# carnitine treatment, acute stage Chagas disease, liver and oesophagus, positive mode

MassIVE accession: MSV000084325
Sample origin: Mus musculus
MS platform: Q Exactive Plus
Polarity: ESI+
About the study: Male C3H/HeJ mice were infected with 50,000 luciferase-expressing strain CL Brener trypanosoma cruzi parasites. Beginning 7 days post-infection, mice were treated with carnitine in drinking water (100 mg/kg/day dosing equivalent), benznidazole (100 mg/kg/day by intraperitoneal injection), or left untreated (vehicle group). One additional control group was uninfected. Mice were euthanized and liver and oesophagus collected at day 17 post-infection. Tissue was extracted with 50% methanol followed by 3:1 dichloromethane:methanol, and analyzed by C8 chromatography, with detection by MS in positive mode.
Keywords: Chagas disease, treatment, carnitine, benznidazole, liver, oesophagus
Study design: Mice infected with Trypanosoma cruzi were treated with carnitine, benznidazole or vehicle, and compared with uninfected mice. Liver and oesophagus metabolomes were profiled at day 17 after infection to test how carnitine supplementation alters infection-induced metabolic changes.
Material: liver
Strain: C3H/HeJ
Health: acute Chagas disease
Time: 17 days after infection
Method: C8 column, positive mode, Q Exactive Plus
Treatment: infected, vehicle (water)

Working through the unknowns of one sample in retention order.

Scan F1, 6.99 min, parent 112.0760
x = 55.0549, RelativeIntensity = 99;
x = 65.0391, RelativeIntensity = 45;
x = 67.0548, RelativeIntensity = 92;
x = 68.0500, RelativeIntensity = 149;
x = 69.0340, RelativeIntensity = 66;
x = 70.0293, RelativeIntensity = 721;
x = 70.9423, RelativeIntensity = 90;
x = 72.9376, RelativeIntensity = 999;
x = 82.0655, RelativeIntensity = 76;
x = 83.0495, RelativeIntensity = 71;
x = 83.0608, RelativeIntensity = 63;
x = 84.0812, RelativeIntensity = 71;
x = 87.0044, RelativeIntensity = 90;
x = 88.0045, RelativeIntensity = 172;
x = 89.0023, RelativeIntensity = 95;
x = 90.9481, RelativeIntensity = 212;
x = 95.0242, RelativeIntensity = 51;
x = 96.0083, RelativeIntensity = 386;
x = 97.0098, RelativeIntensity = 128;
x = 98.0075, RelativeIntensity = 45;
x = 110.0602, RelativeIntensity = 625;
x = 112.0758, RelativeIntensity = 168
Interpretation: Tentative composition C6H10NO+. Another ion of the same compound would help confirm this.

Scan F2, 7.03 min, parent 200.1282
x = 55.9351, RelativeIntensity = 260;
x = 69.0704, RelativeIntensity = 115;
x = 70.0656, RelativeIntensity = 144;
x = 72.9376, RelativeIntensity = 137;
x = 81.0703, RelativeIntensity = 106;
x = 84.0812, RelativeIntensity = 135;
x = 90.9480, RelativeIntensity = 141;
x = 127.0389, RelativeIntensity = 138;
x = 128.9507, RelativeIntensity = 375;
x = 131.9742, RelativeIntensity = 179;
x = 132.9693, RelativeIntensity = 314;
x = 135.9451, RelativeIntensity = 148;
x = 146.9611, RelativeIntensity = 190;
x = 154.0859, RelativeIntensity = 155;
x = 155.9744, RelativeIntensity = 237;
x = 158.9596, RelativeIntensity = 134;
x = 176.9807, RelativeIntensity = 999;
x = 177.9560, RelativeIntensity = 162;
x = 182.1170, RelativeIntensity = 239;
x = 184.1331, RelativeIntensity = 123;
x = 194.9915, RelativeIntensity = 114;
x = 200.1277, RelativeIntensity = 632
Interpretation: Tentative composition C10H18NO3+. May be an in-source fragment. Some main peaks are unassigned, so the spectrum may be mixed.

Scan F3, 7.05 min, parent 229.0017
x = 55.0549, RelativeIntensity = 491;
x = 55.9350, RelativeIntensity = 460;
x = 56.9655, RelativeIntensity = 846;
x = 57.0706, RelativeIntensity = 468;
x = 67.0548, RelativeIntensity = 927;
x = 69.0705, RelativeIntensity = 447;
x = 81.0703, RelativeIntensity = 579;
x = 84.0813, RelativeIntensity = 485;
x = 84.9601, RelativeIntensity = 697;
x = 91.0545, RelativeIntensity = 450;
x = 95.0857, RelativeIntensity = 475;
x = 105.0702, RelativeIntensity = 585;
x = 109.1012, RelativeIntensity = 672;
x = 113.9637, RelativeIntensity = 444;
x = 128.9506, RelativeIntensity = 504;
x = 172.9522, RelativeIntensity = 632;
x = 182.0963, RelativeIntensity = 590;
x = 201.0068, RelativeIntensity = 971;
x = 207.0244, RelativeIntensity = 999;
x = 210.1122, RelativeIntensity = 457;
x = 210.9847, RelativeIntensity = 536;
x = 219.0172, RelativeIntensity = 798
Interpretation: Mass differences fit CO to 201.0068. No formula scored well. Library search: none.

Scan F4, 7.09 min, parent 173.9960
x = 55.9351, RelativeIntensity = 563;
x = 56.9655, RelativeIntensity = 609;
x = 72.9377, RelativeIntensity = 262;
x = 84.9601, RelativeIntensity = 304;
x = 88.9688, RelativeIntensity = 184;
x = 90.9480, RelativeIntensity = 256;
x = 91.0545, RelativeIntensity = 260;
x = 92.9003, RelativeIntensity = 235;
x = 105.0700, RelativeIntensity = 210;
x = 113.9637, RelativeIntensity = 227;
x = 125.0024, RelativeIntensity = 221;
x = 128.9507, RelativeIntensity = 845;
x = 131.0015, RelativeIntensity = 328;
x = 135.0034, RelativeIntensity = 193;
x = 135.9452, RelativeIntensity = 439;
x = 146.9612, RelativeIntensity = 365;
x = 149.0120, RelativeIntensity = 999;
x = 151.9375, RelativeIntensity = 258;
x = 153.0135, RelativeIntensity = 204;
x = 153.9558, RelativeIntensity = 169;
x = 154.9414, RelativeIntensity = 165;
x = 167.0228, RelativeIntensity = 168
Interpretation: Reads as metal adduct ion. Estimated probability 0.52.

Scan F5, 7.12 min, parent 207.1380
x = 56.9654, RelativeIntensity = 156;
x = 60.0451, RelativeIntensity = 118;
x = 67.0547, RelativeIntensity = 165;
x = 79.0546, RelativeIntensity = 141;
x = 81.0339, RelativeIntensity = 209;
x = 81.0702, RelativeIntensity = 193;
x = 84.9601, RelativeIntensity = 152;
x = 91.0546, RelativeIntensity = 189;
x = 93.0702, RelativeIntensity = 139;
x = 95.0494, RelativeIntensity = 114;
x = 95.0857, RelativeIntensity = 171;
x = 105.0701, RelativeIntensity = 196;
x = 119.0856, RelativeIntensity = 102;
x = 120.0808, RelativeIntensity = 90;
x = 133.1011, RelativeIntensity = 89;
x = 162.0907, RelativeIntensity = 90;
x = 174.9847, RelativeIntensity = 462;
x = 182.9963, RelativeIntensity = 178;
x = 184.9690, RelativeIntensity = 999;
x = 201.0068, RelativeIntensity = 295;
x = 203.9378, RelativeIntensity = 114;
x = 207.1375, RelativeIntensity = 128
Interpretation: Tentative composition C13H19O2+. Another ion of the same compound would help confirm this. Some main peaks are unassigned, so the spectrum may be mixed.
